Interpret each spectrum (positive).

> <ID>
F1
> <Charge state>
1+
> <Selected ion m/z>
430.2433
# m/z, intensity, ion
72.986, 42, 
81.070, 76, C6H9+
84.081, 64, C5H10N+ tetrahydropyridinium (piperidine type)
102.092, 53, C5H12NO+
115.039, 72, C5H7O3+ (piece *C(=O)CCC(=O)OC)
123.117, 318, C9H15+
159.066, 213, C7H11O4+ (piece *CCOC(=O)CCC(=O)OC)
216.123, 1000, C10H18NO4+
357.670, 51, 
369.167, 55, 
430.245, 229, C21H36NO8+ precursor
Assignment: [M+H]+ of C21H35NO8, probably COC(=O)CCC(=O)OCCN1C(C)(C)CC(OC(=O)CCC(=O)OC)CC1(C)C. Likely class: Carboxylic acids and derivatives. RT = 3.1 min.
Ranked candidates for C21H35NO8 [M+H]+: COC(=O)CCC(=O)OCCN1C(C)(C)CC(OC(=O)CCC(=O)OC)CC1(C)C: 0.76; something else: 0.24

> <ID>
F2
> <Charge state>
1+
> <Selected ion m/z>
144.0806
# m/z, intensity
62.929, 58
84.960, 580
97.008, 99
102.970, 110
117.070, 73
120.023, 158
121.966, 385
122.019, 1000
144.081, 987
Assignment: Composition C10H10N+; not identified further. Another ion of the same compound would help confirm this. Some main peaks are unassigned, so the spectrum may be mixed. RT = 3.2 min

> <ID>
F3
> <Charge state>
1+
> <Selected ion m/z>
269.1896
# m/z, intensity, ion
52.903, 45, 
105.070, 114, C8H9+
107.085, 73, C8H11+
121.101, 109, C9H13+
140.948, 60, 
213.126, 70, 
269.190, 1000, C19H25O+ precursor
Assignment: Tentative composition C19H25O+. RT = 3.2 min.
Ranked candidates for C19H24O [M+H]+: 1-(2,3-dimethylphenyl)-4,8-dimethylnona-2,4,6-trien-1-one, CC(C=CC(=O)c1cccc(C)c1C)=CC=CC(C)C: 0.16; CCC12CCC(C(=Cc3cccc(C)c3)C1=O)C2(C)C: 0.05; something else: 0.79

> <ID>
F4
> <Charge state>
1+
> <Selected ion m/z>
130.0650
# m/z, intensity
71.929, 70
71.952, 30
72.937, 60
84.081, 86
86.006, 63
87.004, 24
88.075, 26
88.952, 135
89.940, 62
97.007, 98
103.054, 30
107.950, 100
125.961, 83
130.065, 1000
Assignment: Composition C9H8N+; not identified further. Possibly formed in the source. RT = 3.2 min

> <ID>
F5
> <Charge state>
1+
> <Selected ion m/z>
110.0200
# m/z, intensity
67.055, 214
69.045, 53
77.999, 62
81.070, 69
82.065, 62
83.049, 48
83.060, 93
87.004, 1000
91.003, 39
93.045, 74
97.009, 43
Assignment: Likely magnesium adduct ion: MgC2H4N3O+. A better scan would help confirm this. RT = 3.2 min

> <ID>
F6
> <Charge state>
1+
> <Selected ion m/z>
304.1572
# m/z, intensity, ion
121.101, 33, 
124.075, 283, 
131.085, 34, 
138.091, 32, 
145.101, 99, C11H13+
163.112, 75, C11H15O+
180.102, 1000, C10H14NO2+
181.105, 187, 
191.106, 188, C12H15O2+
209.117, 136, C12H17O3+ loss of C2H9NOS
227.128, 96, C12H19O4+ loss of C2H7NS
287.130, 37, 
Assignment: Composition C14H26NO4S+; not identified further. A better scan would help confirm this. RT = 3.2 min

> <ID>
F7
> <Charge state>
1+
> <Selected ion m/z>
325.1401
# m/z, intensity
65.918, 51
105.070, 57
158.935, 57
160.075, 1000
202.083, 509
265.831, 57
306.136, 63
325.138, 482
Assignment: Candidate ion formulas, none certain: C15H21N2O6+ (score 0.10, explains 67%). Fragments with one fitting formula: 105.070 C8H9+. RT = 3.2 min

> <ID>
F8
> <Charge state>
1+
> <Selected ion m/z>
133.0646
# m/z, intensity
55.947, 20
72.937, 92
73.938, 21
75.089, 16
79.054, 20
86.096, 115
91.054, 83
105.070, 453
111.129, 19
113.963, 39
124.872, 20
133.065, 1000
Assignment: Neutral losses: CO to 105.070, C2H2O to 91.054. Fragments with one fitting formula: 105.070 C8H9+, 91.054 C7H7+, 86.096 C5H12N+. Often a marker: 91.054 (benzyl or tropylium), 86.096 (leucine or isoleucine immonium); isomers are possible. RT = 3.3 min

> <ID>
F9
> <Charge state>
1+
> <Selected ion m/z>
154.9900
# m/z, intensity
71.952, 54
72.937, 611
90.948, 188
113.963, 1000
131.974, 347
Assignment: Likely inorganic or metal-containing ion. RT = 3.3 min

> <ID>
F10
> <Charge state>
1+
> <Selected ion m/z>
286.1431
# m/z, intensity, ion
107.049, 240, C7H7O+ hydroxybenzyl
121.065, 1000, C8H9O+ (piece *CCc1ccc(O)cc1)
122.069, 37, 
138.091, 364, C8H12NO+ (piece *NCCc1ccc(O)cc1)
225.090, 45, C15H13O2+ loss of C2H7NO
286.143, 119, C17H20NO3+ precursor
Assignment: [M+H]+ of C17H19NO3, probably 3-(4-hydroxyphenyl)-N-[2-(4-hydroxyphenyl)ethyl]propanamide, O=C(CCc1ccc(O)cc1)NCCc1ccc(O)cc1. RT = 3.3 min.
Ranked candidates for C17H19NO3 [M+H]+: 3-(4-hydroxyphenyl)-N-[2-(4-hydroxyphenyl)ethyl]propanamide, O=C(CCc1ccc(O)cc1)NCCc1ccc(O)cc1: 0.72; something else: 0.28

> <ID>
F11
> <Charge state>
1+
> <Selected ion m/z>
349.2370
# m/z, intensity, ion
107.085, 57, C8H11+
133.101, 58, C10H13+
145.101, 54, C11H13+
147.117, 49, C11H15+
159.117, 71, C12H15+
241.195, 67, C18H25+
267.210, 67, C20H27+ loss of CH6O4
283.205, 118, C20H27O+ loss of CH6O3
285.221, 68, C20H29O+ loss of CH2O2 + H2O
295.205, 123, C21H27O+ loss of 3 H2O
301.215, 89, C20H29O2+ loss of CH4O2
313.215, 71, C21H29O2+ loss of 2 H2O
331.225, 83, C21H31O3+ loss of H2O
349.237, 1000, C21H33O4+ precursor
Assignment: Tentatively Alfadolone, CC12CC(=O)C3C(CCC4CC(O)CCC43C)C1CCC2C(=O)CO (C21H32O4, [M+H]+). RT = 3.3 min.
Ranked candidates for C21H32O4 [M+H]+: Alfadolone, CC12CC(=O)C3C(CCC4CC(O)CCC43C)C1CCC2C(=O)CO: 0.61; CC(=O)C1(O)CCC2C3CCC4CC(O)CCC4(C)C3C(=O)CC21C: 0.07; CC12CCCCC1CCC1C2C2CC3(C(O)O2)C(C(=O)CO)CCC13: 0.05; CC12CCC(O)CC1CCC1C2C(=O)CC2(C)C1CCC(=O)C2(C)O: 0.04; something else: 0.23

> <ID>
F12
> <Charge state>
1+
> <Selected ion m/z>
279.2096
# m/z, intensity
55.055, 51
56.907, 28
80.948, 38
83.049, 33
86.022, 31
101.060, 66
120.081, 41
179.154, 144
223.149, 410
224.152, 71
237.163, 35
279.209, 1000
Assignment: Fragments with one fitting formula: 55.055 C4H7+. RT = 3.3 min

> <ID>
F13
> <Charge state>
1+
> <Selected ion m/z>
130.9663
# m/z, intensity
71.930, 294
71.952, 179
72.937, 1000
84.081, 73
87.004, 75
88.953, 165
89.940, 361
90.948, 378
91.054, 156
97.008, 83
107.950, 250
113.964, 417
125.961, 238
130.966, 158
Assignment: Likely inorganic or metal-containing ion. RT = 3.3 min

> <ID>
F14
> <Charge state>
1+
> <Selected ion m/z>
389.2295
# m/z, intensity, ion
371.219, 319, C21H32NaO4+ loss of H2O
372.224, 32, 
389.229, 1000, C21H34NaO5+ precursor
Assignment: Tentatively Arbaprostil, CCCCCC(C)(O)C=CC1C(O)CC(=O)C1CC=CCCCC(=O)O (C21H34O5, [M+Na]+). Likely class: Fatty Acyls. RT = 3.4 min.
Ranked candidates for C21H34O5 [M+Na]+: Arbaprostil, CCCCCC(C)(O)C=CC1C(O)CC(=O)C1CC=CCCCC(=O)O: 0.65; Prostaglandin E2 methyl ester, CCCCCC(O)C=CC1C(O)CC(=O)C1CC=CCCCC(=O)OC: 0.04; CCCCCC(O)C=CC1C(CCCCCCC(=O)O)=C(C=O)CC1O: 0.03; something else: 0.28

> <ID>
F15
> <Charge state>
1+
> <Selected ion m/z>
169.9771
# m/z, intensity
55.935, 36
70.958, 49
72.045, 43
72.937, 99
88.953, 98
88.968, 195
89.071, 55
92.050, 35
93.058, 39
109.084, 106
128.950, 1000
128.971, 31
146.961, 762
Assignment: Likely inorganic or metal-containing ion. RT = 3.4 min

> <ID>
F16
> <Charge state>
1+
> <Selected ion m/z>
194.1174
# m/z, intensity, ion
58.066, 197, C3H8N+
71.952, 171, 
107.049, 28, C7H7O+ loss of C4H9NO
111.968, 75, 
112.978, 65, 
130.989, 66, 
135.044, 694, C8H7O2+ loss of C3H9N
148.075, 21, 
194.117, 1000, C11H16NO2+ precursor
Assignment: Likely formula C11H16NO2 ([M]+, ion C11H16NO2+). RT = 3.5 min.
Ranked candidates for C11H16NO2 [M]+: (4-carboxyphenyl)methyl-trimethylazanium, C[N+](C)(C)Cc1ccc(C(=O)O)cc1: 0.48; (3-carboxyphenyl)methyl-trimethylazanium, C[N+](C)(C)Cc1cccc(C(=O)O)c1: 0.03; something else: 0.49

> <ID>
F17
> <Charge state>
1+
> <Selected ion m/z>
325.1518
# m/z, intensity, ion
146.057, 196, C7H9NNaO+
202.083, 1000, C10H13NNaO2+
203.088, 42, 
325.151, 171, C17H22N2NaO3+ precursor
Assignment: Likely formula C17H22N2O3 ([M+Na]+, ion C17H22N2NaO3+). RT = 3.5 min

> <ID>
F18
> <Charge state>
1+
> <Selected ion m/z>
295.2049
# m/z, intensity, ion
53.062, 52, 
85.065, 107, C5H9O+
95.086, 104, C7H11+
157.101, 101, C12H13+
191.112, 72, 
197.134, 70, 
239.115, 69, 
239.142, 131, C17H19O+ loss of C4H8
277.193, 90, 
295.205, 1000, C21H27O+ precursor
Assignment: Tentative composition C21H27O+. RT = 3.6 min.
Ranked candidates for C21H26O [M+H]+: CC(=O)C1CCC2C3CCc4cc(C)ccc4C3=CCC12C: 0.38; CC(=O)C1CCC2c3cc4c(c(C)c3CCC12C)C=CCC4: 0.05; something else: 0.57

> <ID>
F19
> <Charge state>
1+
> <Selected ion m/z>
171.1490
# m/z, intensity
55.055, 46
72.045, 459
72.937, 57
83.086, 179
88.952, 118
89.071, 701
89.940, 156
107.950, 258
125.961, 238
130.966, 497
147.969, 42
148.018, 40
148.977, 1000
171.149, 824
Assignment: Tentative composition C9H19N2O+. RT = 3.6 min

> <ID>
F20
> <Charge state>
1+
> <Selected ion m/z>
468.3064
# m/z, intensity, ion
79.031, 54, 
88.957, 56, 
110.071, 815, C5H8N3+
156.077, 1000, C6H10N3O2+
270.162, 59, 
272.847, 67, 
311.177, 69, 
344.173, 108, 
468.307, 313, C24H42N3O6+ precursor
Assignment: Tentative composition C24H42N3O6+. RT = 3.6 min

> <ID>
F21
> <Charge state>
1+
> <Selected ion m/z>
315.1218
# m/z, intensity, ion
74.974, 52, 
85.065, 102, C5H9O+
105.070, 57, C8H9+
107.048, 166, C7H7O+
107.086, 50, C8H11+
111.940, 52, 
119.085, 63, C9H11+
123.044, 86, C7H7O2+
133.065, 1000, C9H9O+
149.059, 64, C9H9O2+
261.005, 53, 
297.111, 110, C18H17O4+ loss of H2O
Assignment: [M+H]+ of C18H18O5; a weak lead is 6-Hydroxyenterolactone, O=C1OCC(Cc2cccc(O)c2)C1Cc1cc(O)ccc1O or something close to it. Likely class: Furanoid lignans. RT = 3.6 min.
Ranked candidates for C18H18O5 [M+H]+: 5-Hydroxyenterolactone, O=C1OCC(Cc2cccc(O)c2)C1Cc1cc(O)cc(O)c1: 0.26; 4'-Hydroxyenterolactone, O=C1OCC(Cc2ccc(O)c(O)c2)C1Cc1cccc(O)c1: 0.10; 4-Hydroxyenterolactone, O=C1OCC(Cc2cccc(O)c2)C1Cc1ccc(O)c(O)c1: 0.08; 6'-Hydroxyenterolactone, O=C1OCC(Cc2cc(O)ccc2O)C1Cc1cccc(O)c1: 0.04; 6-Hydroxyenterolactone, O=C1OCC(Cc2cccc(O)c2)C1Cc1cc(O)ccc1O: 0.04; something else: 0.48

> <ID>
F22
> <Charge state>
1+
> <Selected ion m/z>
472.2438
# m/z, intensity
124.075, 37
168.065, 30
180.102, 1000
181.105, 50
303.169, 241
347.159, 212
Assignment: Candidate ion formulas, none certain: C25H34N3O6+ (score 0.51, explains 86%). The first would be C25H33N3O6 as [M+H]+. If C25H34N3O6+: fragment formulas: 347.159 C18H23N2O5+, 303.169 C17H23N2O3+, 180.102 C10H14NO2+. RT = 3.8 min

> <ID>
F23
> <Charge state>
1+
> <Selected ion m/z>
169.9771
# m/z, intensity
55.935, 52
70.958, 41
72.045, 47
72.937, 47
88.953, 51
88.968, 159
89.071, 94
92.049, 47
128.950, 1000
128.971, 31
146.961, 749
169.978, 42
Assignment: Likely inorganic or metal-containing ion. RT = 3.8 min

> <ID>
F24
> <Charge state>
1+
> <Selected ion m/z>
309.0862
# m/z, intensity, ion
263.081, 984, C16H11N2O2+ loss of CH2O2
264.086, 95, 
281.091, 402, C16H13N2O3+ loss of CO
309.086, 1000, C17H13N2O4+ precursor
Assignment: [M+H]+ of C17H12N2O4, probably Flazin, O=C(O)c1cc2c([nH]c3ccccc32)c(-c2ccc(CO)o2)n1. RT = 3.8 min.
Ranked candidates for C17H12N2O4 [M+H]+: Flazin, O=C(O)c1cc2c([nH]c3ccccc32)c(-c2ccc(CO)o2)n1: 0.74; something else: 0.26

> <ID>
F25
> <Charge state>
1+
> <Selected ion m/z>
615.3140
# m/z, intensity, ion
148.073, 337, C7H11NNaO+
190.084, 353, C9H13NNaO2+
202.083, 1000, C10H13NNaO2+
227.153, 55, C15H19N2+
255.184, 69, C15H24N2Na+
281.161, 65, C13H21N4O3+
313.151, 211, 
315.168, 127, C16H24N2NaO3+
325.153, 259, C17H22N2NaO3+
365.146, 183, 
366.155, 247, C19H23N2NaO4+•
490.231, 191, C26H33N3NaO5+
491.237, 75, 
615.318, 295, C33H44N4NaO6+ precursor
Assignment: Tentatively Urobilinogen, CCC1=C(C)C(Cc2[nH]c(Cc3[nH]c(CC4NC(=O)C(C)=C4CC)c(C)c3CCC(=O)O)c(CCC(=O)O)c2C)NC1=O (C33H44N4O6, [M+Na]+). Likely class: Tetrapyrroles and derivatives. RT = 3.9 min.
Ranked candidates for C33H44N4O6 [M+Na]+: Urobilinogen, CCC1=C(C)C(Cc2[nH]c(Cc3[nH]c(CC4NC(=O)C(C)=C4CC)c(C)c3CCC(=O)O)c(CCC(=O)O)c2C)NC1=O: 0.68; CCC1=C(C)C(Cc2[nH]c(Cc3[nH]c(CC4NC(=O)C(CC)=C4C)c(C)c3CCC(=O)O)c(CCC(=O)O)c2C)NC1=O: 0.08; something else: 0.24

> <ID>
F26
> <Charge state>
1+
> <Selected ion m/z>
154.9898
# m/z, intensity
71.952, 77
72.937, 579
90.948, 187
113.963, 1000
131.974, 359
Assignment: Likely inorganic or metal-containing ion. RT = 3.9 min

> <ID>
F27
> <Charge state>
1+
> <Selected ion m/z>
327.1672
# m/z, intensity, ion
147.065, 38, 
148.073, 32, C7H11NNaO+
202.083, 584, C10H13NNaO2+
203.087, 39, 
327.167, 1000, C17H24N2NaO3+ precursor
Assignment: Tentative composition C17H24N2NaO3+. RT = 3.9 min

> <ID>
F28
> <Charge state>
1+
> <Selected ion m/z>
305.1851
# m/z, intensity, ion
60.078, 68, 
81.070, 90, C6H9+
95.085, 91, C7H11+
99.923, 66, 
109.065, 166, C7H9O+
180.101, 1000, C10H14NO2+
244.212, 93, 
287.199, 85, 
Assignment: Tentative composition C17H25N2O3+. A better scan would help confirm this. RT = 3.9 min

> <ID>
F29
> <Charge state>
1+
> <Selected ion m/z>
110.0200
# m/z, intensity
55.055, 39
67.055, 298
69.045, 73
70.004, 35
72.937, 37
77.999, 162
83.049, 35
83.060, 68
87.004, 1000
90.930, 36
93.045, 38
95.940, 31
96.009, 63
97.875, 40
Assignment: Likely magnesium adduct ion: MgC2H4N3O+. A better scan would help confirm this. RT = 3.9 min

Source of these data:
Sample origin: Rattus
Acquired on: Q Exactive
Preparation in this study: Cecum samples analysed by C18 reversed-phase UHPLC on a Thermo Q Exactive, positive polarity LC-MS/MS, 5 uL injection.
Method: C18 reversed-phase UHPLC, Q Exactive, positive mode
Material: cecum
Title: SEED - Rat Cecum
MassIVE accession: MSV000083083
